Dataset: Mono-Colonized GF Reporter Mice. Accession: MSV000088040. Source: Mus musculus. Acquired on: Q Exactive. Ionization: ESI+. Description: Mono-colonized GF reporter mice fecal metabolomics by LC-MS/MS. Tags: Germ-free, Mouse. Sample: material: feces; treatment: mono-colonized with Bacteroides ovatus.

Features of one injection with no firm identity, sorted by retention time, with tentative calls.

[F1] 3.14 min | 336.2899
LARGE [> 33 %] | 336.2898 [precursor] 135.0807 [C9H11O+]
MEDIUM [8–33 %] | 200.2015 [C12H26NO+] 117.0702 [C9H9+] 119.0857 [C9H11+] 58.0656 [C3H8N+]
SMALL [≤ 8 %] | 136.0842 57.0340 [C3H5O+] 256.0685 201.2051 93.0700 [C7H9+] 313.6811 159.8953 91.0542 50.0382 118.9624 121.0831 96.0799 55.0218 56.0210
Assignment: Likely formula C21H38NO2 ([M]+, ion C21H38NO2+). Class: Benzene and substituted derivatives.
Possible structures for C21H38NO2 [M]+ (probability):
  12% CC(C(O)c1ccccc1)[N+](C)(C)CCCCCCCCCCO (in silico)
  88% not listed

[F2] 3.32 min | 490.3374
LARGE [> 33 %] | 490.3380 [precursor] 85.0286 [C4H5O2+]
MEDIUM [8–33 %] | 60.0813 [C3H10N+] 293.2112 81.0701 [C6H9+] 121.1015 [C9H13+] 275.2010 109.1013 [C8H13+] 95.0857 [C7H11+] 144.1024 [C7H14NO2+] 107.0858 [C8H11+] 119.0860 [C9H11+] 86.0966 [C5H12N+] 147.1173 [C11H15+] 67.0547 [C5H7+] 133.1018 [C10H13+] 120.0813 [C8H10N+]
SMALL [≤ 8 %] | 159.1170 [C12H15+] 93.0700 [C7H9+] 145.1014 [C11H13+] 83.0858 [C6H11+] 167.1071 [C10H15O2+] 135.1172 [C10H15+] 257.1897 [C18H25O+] 229.1956 [C17H25+] 116.0709 [C5H10NO2+] 359.2218 [C22H31O4+] 131.0859 [C10H11+] 294.2151 155.1070 [C9H15O2+] 419.8963 265.2167 [C17H29O2+] 163.1122 [C11H15O+] 139.1122 [C9H15O+] 272.7881 438.3819
Assignment: Tentatively the lipid CAR 18:1;O4 (C25H47NO8, [M+H]+).

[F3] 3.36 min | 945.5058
LARGE [> 33 %] | 141.0186 [C6H5O4+] 421.3469 [C30H45O+] 85.0285 [C4H5O2+] 439.3577 [C30H47O2+] 97.0285 [C5H5O2+] 95.0856 [C7H11+]
MEDIUM [8–33 %] | 109.1014 [C8H13+] 149.1328 [C11H17+] 422.3506 135.1171 [C10H15+] 121.1015 [C9H13+] 215.1795 [C16H23+] 201.1642 [C15H21+] 163.0603 [C6H11O5+] 175.1484 [C13H19+] 127.0394 [C6H7O3+] 91.0390 [C3H7O3+] 145.0498 [C6H9O4+] 203.1800 [C15H23+] 73.0288 [C3H5O2+] 159.1170 [C12H15+] 133.1016 [C10H13+] 161.1322 [C12H17+] 147.1171 [C11H15+] 115.0394 [C5H7O3+] 219.1747 [C15H23O+] 189.1639 [C14H21+] 440.3607 107.0858 [C8H11+] 177.1642 [C13H21+] 61.0289 [C2H5O2+] 245.1904 [C17H25O+] 119.0858 [C9H11+] 81.0700 [C6H9+] 159.0291 [C6H7O5+] 145.1017 [C11H13+]
Assignment: Likely formula C47H76O19 ([M+H]+, ion C47H77O19+).
Possible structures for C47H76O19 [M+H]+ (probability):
  15% Kudzusaponin SA2, CC1(C)CC2C3=CCC4C5(C)CCC(OC6OC(C(=O)O)C(O)C(O)C6OC6OC(CO)C(O)C(O)C6O)C(C)(CO)C5CCC4(C)C3(C)CCC2(C)C(OC2OCC(O)C(O)C2O)C1O
  85% not listed

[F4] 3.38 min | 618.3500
LARGE [> 33 %] | 353.2478 389.2688 [C24H37O4+] 371.2589 407.2798 [C24H39O5+] 335.2372 [C24H31O+] 148.0040
MEDIUM [8–33 %] | 354.2514 175.1121 [C12H15O+] 159.1173 [C12H15+] 372.2617 390.2724 163.1120 [C11H15O+] 147.1170 [C11H15+] 336.2409 408.2819 107.0856 [C8H11+] 85.0286 [C4H5O2+] 86.0966 141.0183 [C6H5O4+] 149.1329 [C11H17+] 325.2523 [C23H33O+] 185.1333 [C14H17+] 95.0856 [C7H11+] 215.1431 [C15H19O+] 239.1441 [C17H19O+] 481.0393 135.1177 [C10H15+] 317.2259 [C24H29+]
SMALL [≤ 8 %] | 197.1338 [C15H17+] 133.1015 [C10H13+] 73.0287 [C3H5O2+] 97.0285 [C5H5O2+] 480.7044 165.0177 [C8H5O4+] 155.1741 182.1392
Assignment: Ion formula probably C30H52NO12+.

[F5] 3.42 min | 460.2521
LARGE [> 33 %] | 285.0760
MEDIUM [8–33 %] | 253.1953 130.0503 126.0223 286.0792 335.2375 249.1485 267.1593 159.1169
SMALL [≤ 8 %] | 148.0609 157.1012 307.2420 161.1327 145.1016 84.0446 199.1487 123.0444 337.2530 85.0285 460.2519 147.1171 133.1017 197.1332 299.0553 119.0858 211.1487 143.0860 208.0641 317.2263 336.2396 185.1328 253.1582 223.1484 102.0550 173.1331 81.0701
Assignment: Ion formula probably C26H38NO4S+. This ion alone may not settle the call. Some main peaks are unassigned, so the spectrum may be mixed.

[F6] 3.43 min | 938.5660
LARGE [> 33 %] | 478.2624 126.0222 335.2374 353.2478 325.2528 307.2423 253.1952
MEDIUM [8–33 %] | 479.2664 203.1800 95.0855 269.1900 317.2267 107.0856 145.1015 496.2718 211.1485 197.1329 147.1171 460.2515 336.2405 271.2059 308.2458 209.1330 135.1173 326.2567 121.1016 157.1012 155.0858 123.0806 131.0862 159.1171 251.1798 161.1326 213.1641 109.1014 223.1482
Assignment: Low-mass fragments fit 161.1326 C12H17+, 159.1171 C12H15+, 157.1012 C12H13+, 155.0858 C12H11+, 147.1171 C11H15+, 145.1015 C11H13+, 135.1173 C10H15+, 131.0862 C10H11+, 123.0806 C8H11O+, 121.1016 C9H13+, 109.1014 C8H13+, 107.0856 C8H11+, 95.0855 C7H11+.

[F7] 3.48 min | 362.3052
LARGE [> 33 %] | 362.3056 [precursor] 91.0543 [C7H7+] 119.0858 [C9H11+]
MEDIUM [8–33 %] | 58.0656 [C3H8N+] 270.2428 [C16H32NO2+] 254.2481 [C16H32NO+] 272.2586 [C16H34NO2+]
SMALL [≤ 8 %] | 109.1013 [C8H13+] 271.2465 242.2117 [C14H28NO2+] 255.2521 226.2174 [C14H28NO+] 84.0810 [C5H10N+] 241.2778 57.0705 [C4H9+] 169.2146 64.9872 112.9423 81.0699 [C6H9+]
Assignment: [M]+ of C23H40NO2; a weak lead is C[N+](C)(CCCCCCCCCCCCCC(=O)O)Cc1ccccc1 or something close to it.
Possible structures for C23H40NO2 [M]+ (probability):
  64% C[N+](C)(CCCCCCCCCCCCCC(=O)O)Cc1ccccc1
  36% not listed

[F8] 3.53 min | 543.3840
LARGE [> 33 %] | 108.0479 [C3H10NOS+]
MEDIUM [8–33 %] | 398.3060 [C26H40NO2+] 434.3268 [C26H44NO4+] 462.3040 [C27H44NO3S+] 416.3162 [C26H42NO3+] 498.3252 [C27H48NO5S+] 480.3149 [C27H46NO4S+] 90.0373 [C3H8NS+]
SMALL [≤ 8 %] | 380.2954 [C26H38NO+] 463.3076 399.3083 417.3188 444.2936 [C27H42NO2S+] 435.3303 499.3265 337.2526 481.3172 91.8893 161.1323 110.0437 98.0602 109.0513 319.2411
Assignment: Ion formula probably C29H55N2O5S+.

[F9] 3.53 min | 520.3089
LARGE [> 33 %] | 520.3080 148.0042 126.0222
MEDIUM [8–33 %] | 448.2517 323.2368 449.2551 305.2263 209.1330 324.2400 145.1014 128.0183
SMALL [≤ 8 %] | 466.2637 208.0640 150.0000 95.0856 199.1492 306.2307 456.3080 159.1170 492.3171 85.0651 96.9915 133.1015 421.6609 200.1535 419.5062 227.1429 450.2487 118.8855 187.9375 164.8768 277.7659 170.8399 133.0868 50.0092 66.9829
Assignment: Ion formula probably C27H47NNaO5S+. This ion alone may not settle the call.

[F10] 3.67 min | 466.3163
LARGE [> 33 %] | 76.0396 [C2H6NO2+] 337.2531 [C24H33O+] 430.2959 [C26H40NO4+]
MEDIUM [8–33 %] | 412.2848 [C26H38NO3+] 159.1169 [C12H15+] 161.1327 [C12H17+] 95.0856 [C7H11+] 355.2642 [C24H35O2+] 319.2431 [C24H31+] 338.2561 213.1642 [C16H21+] 85.0649 [C5H9O+] 199.1487 [C15H19+] 209.1330 [C16H17+] 173.1331 [C13H17+] 81.0701 [C6H9+] 145.1016 [C11H13+] 107.0857 [C8H11+] 105.0701 [C8H9+] 336.2399 [C16H34NO6+] 121.1015 [C9H13+] 147.1171 [C11H15+] 135.1174 [C10H15+] 158.0813 [C7H12NO3+] 93.0700 [C7H9+] 413.2884 185.1329 [C14H17+] 149.1328 [C11H17+] 119.0859 [C9H11+] 308.2456 431.2992 175.1486 [C13H19+] 109.1015 [C8H13+] 160.1205 133.1018 [C10H13+] 157.1014 [C12H13+]
Assignment: Tentatively glycohyocholic acid, CC(CCC(=O)NCC(=O)O)C1CCC2C3C(O)C(O)C4CC(O)CCC4(C)C3CCC12C (C26H43NO6, [M+H]+). Class: Steroids and steroid derivatives.
Possible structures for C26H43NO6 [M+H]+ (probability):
  67% glycohyocholic acid, CC(CCC(=O)NCC(=O)O)C1CCC2C3C(O)C(O)C4CC(O)CCC4(C)C3CCC12C
  33% not listed

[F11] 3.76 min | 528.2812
LARGE [> 33 %] | 299.2372 [C21H31O+] 317.2477 [C21H33O2+] 281.2266 [C21H29+]
MEDIUM [8–33 %] | 111.0807 [C7H11O+] 300.2405 271.2061 [C19H27O+] 335.2585 [C21H35O3+] 318.2513 135.1172 [C10H15+] 141.0185 [C6H5O4+] 147.1171 [C11H15+] 85.0650 [C5H9O+] 282.2298
SMALL [≤ 8 %] | 161.1328 [C12H17+] 301.2164 [C20H29O2+] 273.2216 [C19H29O+] 255.2113 [C19H27+] 107.0855 [C8H11+] 95.0856 [C7H11+] 272.2097 145.1015 [C11H13+] 336.2621 91.8897 189.1278 [C13H17O+] 291.2321 [C19H31O2+] 225.1638 [C17H21+] 131.0859 [C10H11+] 121.1015 [C9H13+] 109.1015 [C8H13+] 211.1481 [C16H19+] 81.0701 [C6H9+] 149.1329 [C11H17+] 126.0223 241.1954 [C18H25+] 159.1171 [C12H15+] 93.0700 [C7H9+]
Assignment: Ion formula probably C26H42NO10+. This scan alone may not settle the call.

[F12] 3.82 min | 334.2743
LARGE [> 33 %] | 334.2743 [precursor] 91.0543 [C7H7+]
MEDIUM [8–33 %] | 119.0859 [C9H11+] 242.2116 [C14H28NO2+] 279.2321 [C18H31O2+] 58.0656 [C3H8N+] 95.0857 [C7H11+]
SMALL [≤ 8 %] | 81.0701 [C6H9+] 109.1015 [C8H13+] 280.2358 261.2214 [C18H29O+] 67.0546 [C5H7+] 214.1808 [C12H24NO2+] 243.2150 135.1172 [C10H15+] 92.0577 69.0703 [C5H9+] 120.0893 121.1016 [C9H13+] 123.1171 [C9H15+] 93.0699 [C7H9+] 255.0653 161.1327 [C12H17+] 97.0650 [C6H9O+] 147.1171 [C11H15+] 107.0857 [C8H11+] 124.1206 83.0858 [C6H11+] 110.1047 82.0734 97.1012 262.2246 149.1325 133.1015 209.1540 85.0650
Assignment: Likely formula C21H36NO2 ([M]+, ion C21H36NO2+).
Possible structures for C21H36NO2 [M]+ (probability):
  15% C[N+](C)(CCCCCCCCCCCC(=O)O)Cc1ccccc1 (in silico)
  85% not listed

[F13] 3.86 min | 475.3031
LARGE [> 33 %] | 171.1171 [C13H15+]
MEDIUM [8–33 %] | 475.3022 [precursor] 299.2011 172.1205 145.1015 [C11H13+] 253.1955 [C19H25+]
SMALL [≤ 8 %] | 147.1173 [C11H15+] 131.0859 [C10H11+] 183.1176 [C14H15+] 89.0598 300.2054 157.1014 [C12H13+] 85.0286 [C4H5O2+] 126.0224 109.1014 [C8H13+] 179.2143 91.8882 450.3775 300.9570 78.9869 95.9664 56.9218
Assignment: Ion formula probably C26H44NaO6+. This ion alone may not settle the call.

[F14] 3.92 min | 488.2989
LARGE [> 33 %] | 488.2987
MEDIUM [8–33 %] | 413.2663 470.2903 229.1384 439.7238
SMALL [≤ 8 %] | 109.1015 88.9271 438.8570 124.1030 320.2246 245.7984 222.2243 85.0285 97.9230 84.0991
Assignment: [M+Na]+ of C26H43NO6; a weak lead is glycocholic acid, CC(CCC(=O)NCC(=O)O)C1CCC2C3C(O)CC4CC(O)CCC4(C)C3CC(O)C12C or something close to it.

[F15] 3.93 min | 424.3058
LARGE [> 33 %] | 353.2476 [C24H33O2+] 371.2584 [C24H35O3+] 354.2511
MEDIUM [8–33 %] | 335.2368 [C24H31O+] 95.0856 [C7H11+] 389.2677 [C24H37O4+] 372.2614 157.1017 [C12H13+] 159.1174 [C12H15+] 90.9769 145.1019 [C11H13+] 119.0859 [C9H11+] 211.1493 [C16H19+] 173.1331 [C13H17+] 317.2261 149.1331 [C11H17+] 93.0701 [C7H9+] 161.1327 [C12H17+]
SMALL [≤ 8 %] | 197.1337 [C15H17+] 213.1646 [C16H21+] 336.2413 121.1014 [C9H13+] 81.0703 [C6H9+] 371.2801 [C21H39O5+] 135.1176 [C10H15+] 133.1020 [C10H13+] 117.0704 [C9H9+] 175.1121 [C12H15O+] 337.2542 185.1330 [C14H17+] 201.1287 [C14H17O+] 105.0702 [C8H9+] 109.1018 [C8H13+] 147.1171 [C11H15+] 220.9354 374.1810
Assignment: [M+NH4]+ of C24H38O5; probably CC(CCC(=O)O)C1CCC2C3C(=O)C(O)C4CC(O)CCC4(C)C3CCC12C or a near isomer. Class: Steroids and steroid derivatives.
Possible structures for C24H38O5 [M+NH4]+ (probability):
  14% CC(CCC(=O)O)C1CCC2C3C(=O)C(O)C4CC(O)CCC4(C)C3CCC12C
  86% not listed

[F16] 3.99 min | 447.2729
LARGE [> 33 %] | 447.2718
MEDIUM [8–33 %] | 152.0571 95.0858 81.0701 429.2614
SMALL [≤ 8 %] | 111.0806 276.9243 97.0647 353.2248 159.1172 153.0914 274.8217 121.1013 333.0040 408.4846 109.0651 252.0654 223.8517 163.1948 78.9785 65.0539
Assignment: Ion formula probably C24H40NaO6+. This scan alone may not settle the call.
